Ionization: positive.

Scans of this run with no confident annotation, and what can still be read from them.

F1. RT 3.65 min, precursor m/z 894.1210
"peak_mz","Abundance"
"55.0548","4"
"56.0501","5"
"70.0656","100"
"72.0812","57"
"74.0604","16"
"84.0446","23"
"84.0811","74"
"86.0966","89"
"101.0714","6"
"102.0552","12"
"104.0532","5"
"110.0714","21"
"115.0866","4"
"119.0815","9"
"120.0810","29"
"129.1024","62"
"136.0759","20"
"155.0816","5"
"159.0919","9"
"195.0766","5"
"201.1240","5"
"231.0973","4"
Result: By mass alone: 159.0919 C10H11N2+, 155.0816 C7H11N2O2+, 136.0759 C8H10NO+, 129.1024 C6H13N2O+, 120.0810 C8H10N+, 119.0815 C4H11N2O2+, 110.0714 C5H8N3+, 102.0552 C4H8NO2+, 101.0714 C4H9N2O+, 86.0966 C5H12N+, 84.0811 C5H10N+, 84.0446 C4H6NO+, 74.0604 C3H8NO+, 72.0812 C4H10N+, 70.0656 C4H8N+. Formula: undetermined. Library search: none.

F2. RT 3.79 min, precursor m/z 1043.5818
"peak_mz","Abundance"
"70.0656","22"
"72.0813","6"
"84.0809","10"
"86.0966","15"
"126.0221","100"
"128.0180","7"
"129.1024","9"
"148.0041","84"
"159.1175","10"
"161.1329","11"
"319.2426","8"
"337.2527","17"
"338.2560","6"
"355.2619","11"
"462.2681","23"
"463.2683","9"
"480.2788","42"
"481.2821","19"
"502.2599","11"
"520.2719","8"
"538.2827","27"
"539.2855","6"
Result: By mass alone: 161.1329 C12H17+, 159.1175 C12H15+, 129.1024 C6H13N2O+, 86.0966 C5H12N+, 84.0809 C5H10N+, 72.0813 C4H10N+, 70.0656 C4H8N+. Formula: undetermined. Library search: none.

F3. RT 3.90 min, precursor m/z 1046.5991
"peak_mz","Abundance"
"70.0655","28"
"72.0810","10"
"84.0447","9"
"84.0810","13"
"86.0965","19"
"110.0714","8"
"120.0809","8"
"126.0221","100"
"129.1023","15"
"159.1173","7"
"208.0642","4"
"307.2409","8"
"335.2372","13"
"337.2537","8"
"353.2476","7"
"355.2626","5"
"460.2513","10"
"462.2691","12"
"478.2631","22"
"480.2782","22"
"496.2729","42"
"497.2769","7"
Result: By mass alone: 159.1173 C12H15+, 129.1023 C6H13N2O+, 120.0809 C8H10N+, 110.0714 C5H8N3+, 86.0965 C5H12N+, 84.0810 C5H10N+, 84.0447 C4H6NO+, 72.0810 C4H10N+, 70.0655 C4H8N+. Formula: undetermined. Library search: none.

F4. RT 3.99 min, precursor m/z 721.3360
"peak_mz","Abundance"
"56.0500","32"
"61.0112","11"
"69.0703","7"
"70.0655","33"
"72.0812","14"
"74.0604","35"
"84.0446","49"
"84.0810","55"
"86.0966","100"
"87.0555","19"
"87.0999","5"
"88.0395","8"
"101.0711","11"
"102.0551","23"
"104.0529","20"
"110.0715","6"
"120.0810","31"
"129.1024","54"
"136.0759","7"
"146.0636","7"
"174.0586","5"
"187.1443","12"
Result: By mass alone: 136.0759 C8H10NO+, 129.1024 C6H13N2O+, 120.0810 C8H10N+, 110.0715 C5H8N3+, 102.0551 C4H8NO2+, 101.0711 C4H9N2O+, 88.0395 C3H6NO2+, 87.0555 C3H7N2O+, 86.0966 C5H12N+, 84.0810 C5H10N+, 84.0446 C4H6NO+, 74.0604 C3H8NO+, 72.0812 C4H10N+, 70.0655 C4H8N+, 69.0703 C5H9+, 56.0500 C3H6N+. Formula: undetermined. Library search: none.

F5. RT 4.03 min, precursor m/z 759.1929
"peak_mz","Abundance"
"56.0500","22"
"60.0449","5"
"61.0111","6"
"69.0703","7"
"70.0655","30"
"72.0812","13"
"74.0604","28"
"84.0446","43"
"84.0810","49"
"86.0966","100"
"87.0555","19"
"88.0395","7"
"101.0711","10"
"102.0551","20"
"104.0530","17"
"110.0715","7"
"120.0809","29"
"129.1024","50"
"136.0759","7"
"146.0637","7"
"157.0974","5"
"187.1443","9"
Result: By mass alone: 157.0974 C7H13N2O2+, 136.0759 C8H10NO+, 129.1024 C6H13N2O+, 120.0809 C8H10N+, 110.0715 C5H8N3+, 102.0551 C4H8NO2+, 101.0711 C4H9N2O+, 88.0395 C3H6NO2+, 87.0555 C3H7N2O+, 86.0966 C5H12N+, 84.0810 C5H10N+, 84.0446 C4H6NO+, 74.0604 C3H8NO+, 72.0812 C4H10N+, 70.0655 C4H8N+, 69.0703 C5H9+, 60.0449 C2H6NO+, 56.0500 C3H6N+. Formula candidates: C31H39N2O18S+ (score 0.33, explains 97%). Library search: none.

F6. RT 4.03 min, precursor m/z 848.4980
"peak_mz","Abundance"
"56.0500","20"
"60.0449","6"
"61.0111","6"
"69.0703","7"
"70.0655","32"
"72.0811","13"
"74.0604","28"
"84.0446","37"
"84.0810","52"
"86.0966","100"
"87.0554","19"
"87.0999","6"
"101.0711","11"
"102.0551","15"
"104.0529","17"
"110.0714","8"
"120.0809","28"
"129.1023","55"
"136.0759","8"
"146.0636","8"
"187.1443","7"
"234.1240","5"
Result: By mass alone: 136.0759 C8H10NO+, 129.1023 C6H13N2O+, 120.0809 C8H10N+, 110.0714 C5H8N3+, 102.0551 C4H8NO2+, 101.0711 C4H9N2O+, 87.0554 C3H7N2O+, 86.0966 C5H12N+, 84.0810 C5H10N+, 84.0446 C4H6NO+, 74.0604 C3H8NO+, 72.0811 C4H10N+, 70.0655 C4H8N+, 69.0703 C5H9+, 60.0449 C2H6NO+, 56.0500 C3H6N+. Formula: undetermined. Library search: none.

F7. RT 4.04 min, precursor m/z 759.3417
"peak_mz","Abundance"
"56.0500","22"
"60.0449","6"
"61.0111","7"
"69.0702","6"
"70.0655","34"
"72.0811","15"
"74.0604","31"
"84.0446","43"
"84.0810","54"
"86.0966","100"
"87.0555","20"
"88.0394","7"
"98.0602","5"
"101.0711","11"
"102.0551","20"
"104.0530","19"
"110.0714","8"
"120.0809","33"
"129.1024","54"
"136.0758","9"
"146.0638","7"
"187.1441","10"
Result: By mass alone: 136.0758 C8H10NO+, 129.1024 C6H13N2O+, 120.0809 C8H10N+, 110.0714 C5H8N3+, 102.0551 C4H8NO2+, 101.0711 C4H9N2O+, 98.0602 C5H8NO+, 88.0394 C3H6NO2+, 87.0555 C3H7N2O+, 86.0966 C5H12N+, 84.0810 C5H10N+, 84.0446 C4H6NO+, 74.0604 C3H8NO+, 72.0811 C4H10N+, 70.0655 C4H8N+, 69.0702 C5H9+, 60.0449 C2H6NO+, 56.0500 C3H6N+. Formula: undetermined. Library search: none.

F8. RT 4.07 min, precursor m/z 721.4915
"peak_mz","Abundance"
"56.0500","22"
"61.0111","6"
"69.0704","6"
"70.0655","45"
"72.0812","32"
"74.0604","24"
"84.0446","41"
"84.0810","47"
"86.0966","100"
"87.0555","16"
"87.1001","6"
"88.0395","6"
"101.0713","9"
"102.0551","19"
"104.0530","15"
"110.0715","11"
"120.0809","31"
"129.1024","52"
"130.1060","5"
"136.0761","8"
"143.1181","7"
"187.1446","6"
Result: By mass alone: 143.1181 C7H15N2O+, 136.0761 C8H10NO+, 129.1024 C6H13N2O+, 120.0809 C8H10N+, 110.0715 C5H8N3+, 102.0551 C4H8NO2+, 101.0713 C4H9N2O+, 88.0395 C3H6NO2+, 87.0555 C3H7N2O+, 86.0966 C5H12N+, 84.0810 C5H10N+, 84.0446 C4H6NO+, 74.0604 C3H8NO+, 72.0812 C4H10N+, 70.0655 C4H8N+, 69.0704 C5H9+, 56.0500 C3H6N+. Formula: undetermined. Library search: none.
